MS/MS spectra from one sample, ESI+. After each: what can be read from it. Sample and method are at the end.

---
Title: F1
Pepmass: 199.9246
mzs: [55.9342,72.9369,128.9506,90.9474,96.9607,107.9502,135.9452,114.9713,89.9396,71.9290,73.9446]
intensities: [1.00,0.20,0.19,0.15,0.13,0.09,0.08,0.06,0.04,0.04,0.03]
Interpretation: Reads as inorganic or metal-containing ion. Estimated probability 0.80. Observed at 6.4 min.

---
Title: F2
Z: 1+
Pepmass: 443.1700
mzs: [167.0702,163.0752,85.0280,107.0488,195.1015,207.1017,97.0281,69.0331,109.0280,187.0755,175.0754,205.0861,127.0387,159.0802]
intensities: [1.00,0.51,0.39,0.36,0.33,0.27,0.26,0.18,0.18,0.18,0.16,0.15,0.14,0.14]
ion: ["C9H11O3+","C10H11O2+","C4H5O2+","C7H7O+","C11H15O3+","C12H15O3+","C5H5O2+","C4H5O+","C6H5O2+","C12H11O2+","C11H11O2+","C12H13O3+","C6H7O3+","C11H11O+"]
Interpretation: Tentative composition C24H27O8+. Estimated probability 0.56. Observed at 6.5 min.

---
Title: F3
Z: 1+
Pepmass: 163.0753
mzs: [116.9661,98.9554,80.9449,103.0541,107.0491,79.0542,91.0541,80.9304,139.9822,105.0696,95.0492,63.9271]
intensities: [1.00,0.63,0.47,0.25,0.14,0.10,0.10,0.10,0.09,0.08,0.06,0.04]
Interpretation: Ion formula C10H11O2+; adduct and structure open. May be an in-source fragment. Some main peaks are unassigned, so the spectrum may be mixed. Observed at 6.5 min.

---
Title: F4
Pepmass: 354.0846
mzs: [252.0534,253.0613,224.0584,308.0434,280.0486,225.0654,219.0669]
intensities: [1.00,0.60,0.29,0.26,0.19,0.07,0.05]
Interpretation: Formula candidates: C14H17N3O6P+ 0.09. Observed at 6.7 min.

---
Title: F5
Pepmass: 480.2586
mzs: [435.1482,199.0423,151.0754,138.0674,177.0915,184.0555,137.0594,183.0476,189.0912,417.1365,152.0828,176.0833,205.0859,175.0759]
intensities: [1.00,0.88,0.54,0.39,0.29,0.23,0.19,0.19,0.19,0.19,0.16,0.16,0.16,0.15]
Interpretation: By mass alone: 151.0754 C9H11O2+. Observed at 6.7 min.

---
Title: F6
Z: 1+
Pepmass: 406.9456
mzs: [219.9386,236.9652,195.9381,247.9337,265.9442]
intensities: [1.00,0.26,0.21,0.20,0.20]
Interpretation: Reads as inorganic or metal-containing ion. Estimated probability 0.65. Observed at 6.8 min.

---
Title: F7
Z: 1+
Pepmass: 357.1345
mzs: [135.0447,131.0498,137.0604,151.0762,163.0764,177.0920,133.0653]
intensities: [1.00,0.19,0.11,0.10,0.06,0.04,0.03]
ion: ["C8H7O2+","C9H7O+","C8H9O2+",null,null,null,null]
Interpretation: Tentative composition C20H21O6+. A better scan would help confirm this. Estimated probability 0.81. Observed at 6.9 min.
Chance of each structure for C20H20O6 [M+H]+: Balanophonin, COc1cc(C2Oc3c(OC)cc(C=CC=O)cc3C2CO)ccc1O: 14%; Acutissimalignan b, COc1cc(C=C2C(=O)OCC2Cc2ccc(O)c(OC)c2)ccc1O: 12%; something else: 74%

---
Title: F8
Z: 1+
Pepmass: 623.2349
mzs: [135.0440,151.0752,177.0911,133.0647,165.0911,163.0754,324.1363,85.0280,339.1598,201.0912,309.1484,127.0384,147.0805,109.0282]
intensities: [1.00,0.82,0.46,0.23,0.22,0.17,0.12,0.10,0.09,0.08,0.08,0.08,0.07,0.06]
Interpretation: By mass alone: 165.0911 C10H13O2+, 151.0752 C9H11O2+, 127.0384 C6H7O3+, 109.0282 C6H5O2+, 85.0280 C4H5O2+. Formula candidates: C30H39O14+ 0.46. Observed at 7.0 min.

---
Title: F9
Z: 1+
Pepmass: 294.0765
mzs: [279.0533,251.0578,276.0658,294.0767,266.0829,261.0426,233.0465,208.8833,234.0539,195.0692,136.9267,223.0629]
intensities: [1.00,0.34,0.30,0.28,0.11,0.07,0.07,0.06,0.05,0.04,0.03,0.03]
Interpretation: Likely formula C17H11NO4 ([M+H]+, ion C17H12NO4+). Observed at 7.1 min.

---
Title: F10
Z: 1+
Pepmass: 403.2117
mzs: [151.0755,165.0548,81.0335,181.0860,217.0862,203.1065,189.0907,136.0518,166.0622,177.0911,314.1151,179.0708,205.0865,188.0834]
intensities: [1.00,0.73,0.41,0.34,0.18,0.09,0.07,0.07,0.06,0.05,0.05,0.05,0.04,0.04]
ion: ["C9H11O2+","C9H9O3+","C5H5O+","C10H13O3+","C13H13O3+ (loss of C10H18O3)","C13H15O2+","C12H13O2+",null,null,"C11H13O2+",null,"C10H11O3+","C12H13O3+ (loss of C11H18O3)",null]
Interpretation: Likely formula C23H30O6 ([M+H]+, ion C23H31O6+). Estimated probability 0.75. Observed at 7.3 min.

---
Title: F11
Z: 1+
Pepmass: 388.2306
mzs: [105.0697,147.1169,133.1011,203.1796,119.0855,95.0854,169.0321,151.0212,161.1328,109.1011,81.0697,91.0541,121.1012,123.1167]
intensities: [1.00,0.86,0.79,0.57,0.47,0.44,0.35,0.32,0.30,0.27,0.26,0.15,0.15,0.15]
ion: ["C8H9+","C11H15+","C10H13+","C15H23+ (loss of C8H11NO2S)","C9H11+","C7H11+","C8H9O2S+","C8H7OS+","C12H17+","C8H13+","C6H9+","C7H7+","C9H13+","C9H15+"]
Interpretation: Tentative composition C23H34NO2S+. Estimated probability 0.78. Observed at 7.6 min.

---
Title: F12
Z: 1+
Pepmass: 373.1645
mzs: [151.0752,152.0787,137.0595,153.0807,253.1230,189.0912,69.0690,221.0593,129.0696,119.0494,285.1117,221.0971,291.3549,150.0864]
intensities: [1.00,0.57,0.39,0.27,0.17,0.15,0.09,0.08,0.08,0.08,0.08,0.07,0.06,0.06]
ion: ["C9H11O2+",null,"C8H9O2+",null,null,"C12H13O2+ (loss of C9H12O4)","C5H9+",null,"C10H9+","C8H7O+","C17H17O4+ (loss of C4H8O2)",null,null,null]
Interpretation: Likely formula C21H24O6 ([M+H]+, ion C21H25O6+). Class: Furanoid lignans. Estimated probability 0.88. Observed at 8.0 min.
Chance of each structure for C21H24O6 [M+H]+: arctigenin, COc1cc(CC2C(=O)OCC2Cc2ccc(OC)c(OC)c2)ccc1O: 9%; Buplerol, COc1cc(CC2COC(=O)C2Cc2ccc(OC)c(OC)c2)ccc1O: 5%; something else: 86%

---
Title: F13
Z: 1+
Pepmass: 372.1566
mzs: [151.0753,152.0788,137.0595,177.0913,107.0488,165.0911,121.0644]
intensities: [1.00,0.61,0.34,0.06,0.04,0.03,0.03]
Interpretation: By mass alone: 151.0753 C9H11O2+. Formula candidates: C14H27N3NaO5S+ 0.15; C19H22N3O5+ 0.10. Observed at 8.1 min.

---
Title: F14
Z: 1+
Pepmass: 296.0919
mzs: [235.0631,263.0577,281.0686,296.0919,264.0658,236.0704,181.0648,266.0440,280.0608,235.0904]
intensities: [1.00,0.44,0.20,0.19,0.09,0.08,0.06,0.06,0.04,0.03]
ion: ["C15H9NO2+•","C16H9NO3+•","C16H11NO4+•","C17H14NO4+ (precursor)","C16H10NO3+ (loss of CH4O)","C15H10NO2+ (loss of C2H4O2)","C13H9O+ (loss of C4H5NO3)","C15H8NO4+ (loss of C2H6)",null,null]
Interpretation: Tentatively Piperolactam D, COc1c(OC)c(O)c2c3c(cc4ccccc42)NC(=O)c13 or a related isomer (C17H13NO4, [M+H]+). Estimated probability 0.61. Observed at 8.5 min.

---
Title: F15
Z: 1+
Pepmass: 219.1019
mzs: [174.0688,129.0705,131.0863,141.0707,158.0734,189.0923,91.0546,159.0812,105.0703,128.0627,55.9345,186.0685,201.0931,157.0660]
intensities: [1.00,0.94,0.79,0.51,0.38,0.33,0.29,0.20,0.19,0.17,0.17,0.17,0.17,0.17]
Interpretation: Ion formula C13H15O3+; adduct and structure open. A better scan would help confirm this. Observed at 8.6 min.

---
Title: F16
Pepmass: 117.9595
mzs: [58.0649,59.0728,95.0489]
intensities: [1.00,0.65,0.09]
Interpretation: Unknown. Observed at 8.6 min.

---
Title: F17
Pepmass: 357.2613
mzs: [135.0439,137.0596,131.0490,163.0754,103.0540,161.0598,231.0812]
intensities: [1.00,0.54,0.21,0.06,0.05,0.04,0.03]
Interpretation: By mass alone: 137.0596 C8H9O2+. Formula candidates: C18H38NaO5+ 0.13. Observed at 8.8 min.

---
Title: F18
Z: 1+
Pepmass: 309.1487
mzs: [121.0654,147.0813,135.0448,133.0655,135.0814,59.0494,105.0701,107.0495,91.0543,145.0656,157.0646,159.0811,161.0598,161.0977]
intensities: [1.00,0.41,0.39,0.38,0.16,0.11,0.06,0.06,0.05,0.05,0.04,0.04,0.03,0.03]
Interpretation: By mass alone: 107.0495 C7H7O+, 105.0701 C8H9+, 59.0494 C3H7O+. Observed at 8.9 min.

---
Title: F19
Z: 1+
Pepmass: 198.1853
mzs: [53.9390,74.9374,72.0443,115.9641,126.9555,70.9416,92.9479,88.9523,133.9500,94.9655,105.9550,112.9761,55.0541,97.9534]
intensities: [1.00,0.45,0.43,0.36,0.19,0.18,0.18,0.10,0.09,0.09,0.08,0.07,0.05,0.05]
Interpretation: Tentative composition C12H24NO+. The call may need more than this one scan. Some main peaks are unassigned, so the spectrum may be mixed. Observed at 9.0 min.

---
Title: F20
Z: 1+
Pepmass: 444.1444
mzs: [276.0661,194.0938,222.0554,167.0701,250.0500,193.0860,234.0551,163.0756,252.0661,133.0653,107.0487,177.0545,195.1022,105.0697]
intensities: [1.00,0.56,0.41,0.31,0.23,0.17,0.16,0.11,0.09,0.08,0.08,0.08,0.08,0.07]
ion: ["C17H10NO3+ (loss of C9H12O3)","C11H14O3+•","C14H8NO2+","C9H11O3+","C15H8NO3+ (loss of C11H14O3)","C11H13O3+","C15H8NO2+","C10H11O2+",null,"C9H9O+","C7H7O+","C10H9O3+",null,"C8H9+"]
Interpretation: Tentative composition C26H22NO6+. Estimated probability 0.74. Observed at 9.1 min.
Chance of each structure for C26H21NO6 [M+H]+: COc1cc(C2Oc3c(cc4c5c(cc6ccccc6c35)NC4=O)OC2C)cc(OC)c1O: 29%; something else: 71%

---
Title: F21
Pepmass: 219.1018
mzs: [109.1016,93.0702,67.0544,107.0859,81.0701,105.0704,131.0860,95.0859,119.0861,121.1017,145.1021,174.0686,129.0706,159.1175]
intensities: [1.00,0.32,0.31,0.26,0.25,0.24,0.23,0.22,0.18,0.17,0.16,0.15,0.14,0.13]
ion: [null,"C7H9+ (loss of C6H6O3)","C5H7+ (loss of C8H8O3)","C8H11+ (loss of C5H4O3)","C6H9+ (loss of C7H6O3)","C8H9+ (loss of C5H6O3)","C10H11+ (loss of C3H4O3)","C7H11+ (loss of C6H4O3)","C9H11+ (loss of C4H4O3)","C9H13+ (loss of C4H2O3)",null,null,"C10H9+ (loss of C3H6O3)",null]
Interpretation: Likely formula C13H14O3 ([M+H]+, ion C13H15O3+). Estimated probability 0.82. Observed at 9.2 min.

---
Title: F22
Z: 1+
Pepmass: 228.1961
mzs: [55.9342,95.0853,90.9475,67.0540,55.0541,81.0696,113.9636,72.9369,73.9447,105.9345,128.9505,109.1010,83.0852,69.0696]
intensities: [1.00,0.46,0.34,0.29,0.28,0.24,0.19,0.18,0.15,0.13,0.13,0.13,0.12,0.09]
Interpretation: Tentative composition C13H26NO2+. Some main peaks are unassigned, so the spectrum may be mixed. Observed at 9.3 min.

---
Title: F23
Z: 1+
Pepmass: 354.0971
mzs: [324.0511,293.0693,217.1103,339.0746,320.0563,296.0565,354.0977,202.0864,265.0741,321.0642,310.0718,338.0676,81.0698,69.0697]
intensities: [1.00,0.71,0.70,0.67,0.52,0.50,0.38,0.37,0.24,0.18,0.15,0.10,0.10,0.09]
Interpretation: Likely formula C19H15NO6 ([M+H]+, ion C19H16NO6+). Observed at 9.3 min.

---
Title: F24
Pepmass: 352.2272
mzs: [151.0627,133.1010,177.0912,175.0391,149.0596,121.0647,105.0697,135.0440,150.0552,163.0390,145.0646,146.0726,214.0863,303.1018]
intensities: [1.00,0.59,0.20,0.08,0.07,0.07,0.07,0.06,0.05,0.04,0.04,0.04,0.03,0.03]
ion: ["C8H9NO2+•","C10H13+","C11H13O2+ (loss of C12H17N)",null,"C9H9O2+","C8H9O+","C8H9+","C8H7O2+","C8H8NO2+",null,"C10H9O+",null,null,null]
Interpretation: Tentative composition C23H30NO2+. Estimated probability 0.84. Observed at 9.5 min.

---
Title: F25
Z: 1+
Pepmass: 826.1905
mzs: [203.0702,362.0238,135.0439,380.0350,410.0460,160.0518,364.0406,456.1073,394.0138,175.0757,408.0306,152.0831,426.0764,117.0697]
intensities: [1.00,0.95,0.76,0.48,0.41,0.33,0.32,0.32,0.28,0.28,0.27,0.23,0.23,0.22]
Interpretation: By mass alone: 117.0697 C9H9+. Observed at 9.5 min.

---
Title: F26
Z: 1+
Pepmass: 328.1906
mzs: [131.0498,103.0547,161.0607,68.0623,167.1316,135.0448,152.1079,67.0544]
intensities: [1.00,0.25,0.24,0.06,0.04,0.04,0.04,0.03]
ion: ["C9H7O+ (loss of C11H19NO2)","C8H7+",null,null,null,null,null,null]
Interpretation: Ion formula C20H26NO3+; adduct and structure open. A better scan would help confirm this. Estimated probability 0.96. Observed at 11.0 min.

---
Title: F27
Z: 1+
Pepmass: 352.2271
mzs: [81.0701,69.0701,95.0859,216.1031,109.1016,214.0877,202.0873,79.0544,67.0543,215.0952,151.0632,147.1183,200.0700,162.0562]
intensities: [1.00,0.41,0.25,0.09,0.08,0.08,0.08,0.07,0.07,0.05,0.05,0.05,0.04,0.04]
ion: ["C6H9+","C5H9+","C7H11+",null,"C8H13+",null,null,"C6H7+","C5H7+",null,null,null,"C12H10NO2+ (loss of C11H20)",null]
Interpretation: Tentative composition C23H30NO2+. Estimated probability 0.83. Observed at 11.7 min.

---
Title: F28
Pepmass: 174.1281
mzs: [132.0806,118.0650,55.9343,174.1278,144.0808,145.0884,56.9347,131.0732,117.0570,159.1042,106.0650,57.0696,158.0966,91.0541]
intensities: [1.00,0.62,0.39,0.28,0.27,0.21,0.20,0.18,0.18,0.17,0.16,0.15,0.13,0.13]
ion: ["C9H10N+ (loss of C3H6)","C8H8N+ (loss of C4H8)",null,"C12H16N+ (precursor)","C10H10N+ (loss of C2H6)","C10H11N+•",null,"C9H9N+•","C8H7N+•","C11H13N+•","C7H8N+ (loss of C5H8)","C4H9+ (loss of C8H7N)","C11H12N+ (loss of CH4)","C7H7+ (loss of C5H9N)"]
Interpretation: Likely formula C12H15N ([M+H]+, ion C12H16N+). Estimated probability 0.79. Observed at 11.8 min.
Chance of each structure for C12H15N [M+H]+: 2,2,4-Trimethyl-1,2-dihydroquinoline, CC1=CC(C)(C)Nc2ccccc21: 45%; 2,2,3-trimethyl-1H-quinoline, CC1=Cc2ccccc2NC1(C)C: 6%; something else: 49%

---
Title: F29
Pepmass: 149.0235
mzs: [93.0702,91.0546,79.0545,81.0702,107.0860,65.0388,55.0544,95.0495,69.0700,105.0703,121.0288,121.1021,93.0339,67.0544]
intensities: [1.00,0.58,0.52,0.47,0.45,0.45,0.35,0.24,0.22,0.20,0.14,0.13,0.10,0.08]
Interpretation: Tentative composition C8H5O3+. Some main peaks are unassigned, so the spectrum may be mixed. Observed at 11.9 min.

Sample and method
Source: Piper
Mass spectrometer: Orbitrap ID-X
Preparation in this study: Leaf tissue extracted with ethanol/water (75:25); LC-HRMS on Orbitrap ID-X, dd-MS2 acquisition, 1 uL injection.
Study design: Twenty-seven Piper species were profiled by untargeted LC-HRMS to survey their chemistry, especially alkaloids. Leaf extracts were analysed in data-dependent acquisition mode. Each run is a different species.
Material: leaf
Method: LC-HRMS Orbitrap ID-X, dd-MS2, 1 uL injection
Extract: ethanol/water 75:25
Title: Piper Plants LC-HRMS Screening
Repository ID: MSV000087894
